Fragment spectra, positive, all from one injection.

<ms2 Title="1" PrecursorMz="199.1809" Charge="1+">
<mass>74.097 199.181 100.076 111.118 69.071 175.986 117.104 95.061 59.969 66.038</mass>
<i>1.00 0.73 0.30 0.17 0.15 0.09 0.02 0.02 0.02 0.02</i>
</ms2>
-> Fragments with one fitting formula: 111.118 C8H15+, 100.076 C5H10NO+. No formula scored well. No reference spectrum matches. Eluted at 2225 s.

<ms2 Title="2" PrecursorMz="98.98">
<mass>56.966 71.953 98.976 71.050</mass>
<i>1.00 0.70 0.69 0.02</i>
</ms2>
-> Likely inorganic or metal-containing ion. Eluted at 2227 s.

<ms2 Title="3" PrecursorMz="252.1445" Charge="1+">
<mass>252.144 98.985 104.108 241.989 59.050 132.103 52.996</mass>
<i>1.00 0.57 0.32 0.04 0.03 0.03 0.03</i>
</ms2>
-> Fragments with one fitting formula: 132.103 C6H14NO2+, 104.108 C5H14NO+. No formula scored well. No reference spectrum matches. Eluted at 2229 s.

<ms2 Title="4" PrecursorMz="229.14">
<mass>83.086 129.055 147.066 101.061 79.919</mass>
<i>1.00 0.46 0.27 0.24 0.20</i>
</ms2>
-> No formula scored well. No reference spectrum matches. Eluted at 2229 s.

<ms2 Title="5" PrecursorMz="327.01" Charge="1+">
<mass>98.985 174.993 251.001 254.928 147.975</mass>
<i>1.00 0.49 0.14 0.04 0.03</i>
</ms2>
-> No formula scored well. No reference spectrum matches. Eluted at 2229 s.

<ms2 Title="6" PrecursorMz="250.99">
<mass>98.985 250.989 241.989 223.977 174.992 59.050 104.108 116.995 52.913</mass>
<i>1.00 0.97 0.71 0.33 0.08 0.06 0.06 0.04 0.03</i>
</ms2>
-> Likely inorganic or metal-containing ion. Eluted at 2232 s.

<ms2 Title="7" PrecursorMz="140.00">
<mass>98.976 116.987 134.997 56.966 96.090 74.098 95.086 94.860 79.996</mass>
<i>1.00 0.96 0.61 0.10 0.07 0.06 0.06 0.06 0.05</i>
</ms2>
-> Likely inorganic or metal-containing ion. Eluted at 2232 s.

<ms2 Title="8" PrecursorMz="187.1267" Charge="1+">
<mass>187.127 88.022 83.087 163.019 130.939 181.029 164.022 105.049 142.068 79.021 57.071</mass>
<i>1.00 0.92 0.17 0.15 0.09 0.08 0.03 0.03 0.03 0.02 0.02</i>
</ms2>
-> Fragments with one fitting formula: 83.087 C6H11+. No formula scored well. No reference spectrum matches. Eluted at 2233 s.

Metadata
Organism: Pseudomonas_sp
Instrument: Q Exactive
Preparation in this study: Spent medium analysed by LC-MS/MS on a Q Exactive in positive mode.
This injection: method: Q Exactive, positive mode, LC-MS/MS; material: spent medium; treatment: bacterial isolate incubation in plant exudates; strain: URHB0015
Title: Avena isolates exudates uptake
